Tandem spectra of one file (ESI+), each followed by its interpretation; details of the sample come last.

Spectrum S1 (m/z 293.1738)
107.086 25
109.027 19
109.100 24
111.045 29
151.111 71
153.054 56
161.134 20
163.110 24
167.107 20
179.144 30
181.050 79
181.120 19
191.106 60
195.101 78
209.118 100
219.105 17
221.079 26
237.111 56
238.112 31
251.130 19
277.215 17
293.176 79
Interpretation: Composition C17H25O4+; not identified further. A better scan would help confirm this. RT 6.2 min.

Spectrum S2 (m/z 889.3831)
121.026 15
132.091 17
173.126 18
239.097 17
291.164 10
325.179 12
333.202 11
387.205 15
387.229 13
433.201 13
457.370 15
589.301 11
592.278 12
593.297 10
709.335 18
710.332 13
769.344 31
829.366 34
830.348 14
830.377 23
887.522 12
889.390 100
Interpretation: No annotation. RT 6.3 min.

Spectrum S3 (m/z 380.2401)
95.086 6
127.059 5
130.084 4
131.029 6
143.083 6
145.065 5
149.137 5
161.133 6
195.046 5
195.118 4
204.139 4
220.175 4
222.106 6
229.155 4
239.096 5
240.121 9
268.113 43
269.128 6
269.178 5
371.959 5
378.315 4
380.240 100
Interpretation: Best ion formula, uncertain: C19H35NNaO5+. A better scan would help confirm this. RT 6.5 min.

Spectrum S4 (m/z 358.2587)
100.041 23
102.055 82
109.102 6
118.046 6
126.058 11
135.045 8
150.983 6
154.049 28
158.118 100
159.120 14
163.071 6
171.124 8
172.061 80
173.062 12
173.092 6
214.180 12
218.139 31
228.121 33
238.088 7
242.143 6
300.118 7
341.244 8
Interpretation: Best ion formula, uncertain: C19H36NO5+. A better scan would help confirm this. (p = 0.90). RT 6.5 min.

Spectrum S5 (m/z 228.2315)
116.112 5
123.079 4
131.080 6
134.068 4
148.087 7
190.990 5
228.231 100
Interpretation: Composition C14H30NO+; not identified further. A better scan would help confirm this. RT 6.6 min.

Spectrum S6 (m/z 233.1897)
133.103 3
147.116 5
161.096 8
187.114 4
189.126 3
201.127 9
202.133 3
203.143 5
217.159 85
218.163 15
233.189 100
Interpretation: Likely formula C16H24O ([M+H]+, ion C16H25O+). A better scan would help confirm this. (p = 0.80). RT 6.6 min.

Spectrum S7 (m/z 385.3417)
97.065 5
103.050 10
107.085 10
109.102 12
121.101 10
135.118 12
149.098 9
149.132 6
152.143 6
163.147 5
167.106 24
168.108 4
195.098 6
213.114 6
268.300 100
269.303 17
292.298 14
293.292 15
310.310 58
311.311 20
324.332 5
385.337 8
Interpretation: Best ion formula, uncertain: C22H45N2O3+. A better scan would help confirm this. (p = 0.79). RT 6.6 min.

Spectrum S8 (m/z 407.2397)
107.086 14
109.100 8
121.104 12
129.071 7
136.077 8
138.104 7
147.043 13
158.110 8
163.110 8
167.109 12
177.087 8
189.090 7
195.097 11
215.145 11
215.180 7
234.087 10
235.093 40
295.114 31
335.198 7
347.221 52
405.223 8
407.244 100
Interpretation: Low-mass fragments fit 107.086 C8H11+. RT 6.6 min.

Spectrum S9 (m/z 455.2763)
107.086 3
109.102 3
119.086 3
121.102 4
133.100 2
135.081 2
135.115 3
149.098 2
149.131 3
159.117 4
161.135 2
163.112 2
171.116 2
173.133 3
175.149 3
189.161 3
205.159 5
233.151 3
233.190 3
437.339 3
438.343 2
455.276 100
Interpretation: Best ion formula, uncertain: C26H40NaO5+. (p = 0.60). RT 6.6 min.

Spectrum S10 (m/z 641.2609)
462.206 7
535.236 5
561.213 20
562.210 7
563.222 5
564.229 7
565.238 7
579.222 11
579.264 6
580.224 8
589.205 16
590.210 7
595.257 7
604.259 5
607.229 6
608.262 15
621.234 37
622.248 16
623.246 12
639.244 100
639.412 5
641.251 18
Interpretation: Best ion formula, uncertain: C35H37N4O8+. RT 6.6 min.

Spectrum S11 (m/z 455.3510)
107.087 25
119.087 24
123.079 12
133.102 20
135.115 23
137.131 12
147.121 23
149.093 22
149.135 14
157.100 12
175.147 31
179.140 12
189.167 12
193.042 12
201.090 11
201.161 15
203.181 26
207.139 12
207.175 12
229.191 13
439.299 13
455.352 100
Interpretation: Composition C30H47O3+; not identified further. RT 6.7 min.

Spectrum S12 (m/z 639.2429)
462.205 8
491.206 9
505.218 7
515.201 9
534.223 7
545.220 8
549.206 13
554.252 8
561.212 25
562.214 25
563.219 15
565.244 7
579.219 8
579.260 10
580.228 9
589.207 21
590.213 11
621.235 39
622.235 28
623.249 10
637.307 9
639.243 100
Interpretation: Likely formula C35H34N4O8 ([M+H]+, ion C35H35N4O8+). (p = 0.89). RT 6.7 min.

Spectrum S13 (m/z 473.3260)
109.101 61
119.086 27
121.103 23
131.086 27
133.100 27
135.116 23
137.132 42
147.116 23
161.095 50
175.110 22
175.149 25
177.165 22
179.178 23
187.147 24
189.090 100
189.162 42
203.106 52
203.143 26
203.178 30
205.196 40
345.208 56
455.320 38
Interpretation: Best ion formula, uncertain: C29H45O5+. (p = 0.84). RT 6.7 min.

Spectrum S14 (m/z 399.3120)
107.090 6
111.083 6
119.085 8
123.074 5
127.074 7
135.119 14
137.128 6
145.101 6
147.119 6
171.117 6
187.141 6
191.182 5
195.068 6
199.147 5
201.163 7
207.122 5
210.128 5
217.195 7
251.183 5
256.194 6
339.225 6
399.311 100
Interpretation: Low-mass fragments fit 171.117 C13H15+, 145.101 C11H13+, 119.085 C9H11+. RT 6.7 min.

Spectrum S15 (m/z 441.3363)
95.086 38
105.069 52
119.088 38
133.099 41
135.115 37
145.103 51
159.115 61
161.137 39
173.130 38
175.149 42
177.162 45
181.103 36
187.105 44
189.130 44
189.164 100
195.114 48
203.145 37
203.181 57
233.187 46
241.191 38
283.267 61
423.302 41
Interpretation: Best ion formula, uncertain: C29H45O3+. Much of the strong signal is not assigned to this ion. RT 6.7 min.

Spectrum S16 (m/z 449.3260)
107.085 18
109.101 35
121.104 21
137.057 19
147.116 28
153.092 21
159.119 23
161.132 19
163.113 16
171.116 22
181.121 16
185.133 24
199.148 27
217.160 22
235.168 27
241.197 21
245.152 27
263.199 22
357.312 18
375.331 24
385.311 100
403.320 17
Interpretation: Best ion formula, uncertain: C27H45O5+. A better scan would help confirm this. RT 6.8 min.

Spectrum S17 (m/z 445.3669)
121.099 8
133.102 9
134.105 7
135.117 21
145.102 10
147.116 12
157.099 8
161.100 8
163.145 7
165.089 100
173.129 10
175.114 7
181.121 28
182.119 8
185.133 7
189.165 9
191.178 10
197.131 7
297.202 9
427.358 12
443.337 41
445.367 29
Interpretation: Best ion formula, uncertain: C29H49O3+. A better scan would help confirm this. Much of the strong signal is not assigned to this ion. RT 6.8 min.

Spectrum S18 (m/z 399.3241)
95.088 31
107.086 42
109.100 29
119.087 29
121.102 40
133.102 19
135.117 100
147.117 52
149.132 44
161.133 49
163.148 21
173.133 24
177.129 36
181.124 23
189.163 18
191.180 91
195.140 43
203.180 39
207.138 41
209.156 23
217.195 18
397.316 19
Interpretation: Best ion formula, uncertain: C27H43O2+. (p = 0.82). RT 6.8 min.

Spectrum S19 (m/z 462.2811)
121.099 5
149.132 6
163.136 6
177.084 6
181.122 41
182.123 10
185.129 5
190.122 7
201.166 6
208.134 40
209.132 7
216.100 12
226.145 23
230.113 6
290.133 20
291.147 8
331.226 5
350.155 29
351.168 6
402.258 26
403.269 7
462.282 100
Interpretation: Best ion formula, uncertain: C24H41NNaO6+. (p = 0.60). RT 6.8 min.

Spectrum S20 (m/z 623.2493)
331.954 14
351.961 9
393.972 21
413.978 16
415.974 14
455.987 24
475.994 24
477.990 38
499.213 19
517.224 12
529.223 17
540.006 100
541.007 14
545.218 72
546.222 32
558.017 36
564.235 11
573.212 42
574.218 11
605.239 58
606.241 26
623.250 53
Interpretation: Likely formula C35H34N4O7 ([M+H]+, ion C35H35N4O7+). RT 6.8 min.

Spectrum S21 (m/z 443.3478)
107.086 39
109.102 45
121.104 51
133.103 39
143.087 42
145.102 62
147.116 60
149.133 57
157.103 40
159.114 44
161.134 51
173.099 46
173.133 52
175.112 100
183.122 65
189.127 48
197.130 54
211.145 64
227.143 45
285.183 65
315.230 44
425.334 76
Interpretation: Best ion formula, uncertain: C27H48NaO3+. A better scan would help confirm this. (p = 0.76). RT 6.9 min.
Candidates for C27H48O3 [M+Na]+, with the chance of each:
  Cholestane-3,5,6-triol, CC(C)CCCC(C)C1CCC2C3CC(O)C4(O)CC(O)CCC4(C)C3CCC12C: 15%
  not listed: 85%

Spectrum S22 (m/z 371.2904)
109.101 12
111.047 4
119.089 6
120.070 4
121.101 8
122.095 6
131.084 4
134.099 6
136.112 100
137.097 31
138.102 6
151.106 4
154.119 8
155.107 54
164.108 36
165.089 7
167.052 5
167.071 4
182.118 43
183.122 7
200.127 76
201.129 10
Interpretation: Best ion formula, uncertain: C20H39N2O4+. This ion alone may not settle the call. (p = 0.86). RT 6.9 min.

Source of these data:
Source: Atta texana
Acquired on: maXis
Material: fungus garden
Setting: fungus garden layer D
Extract: dichloromethane-methanol (2:1)
Method: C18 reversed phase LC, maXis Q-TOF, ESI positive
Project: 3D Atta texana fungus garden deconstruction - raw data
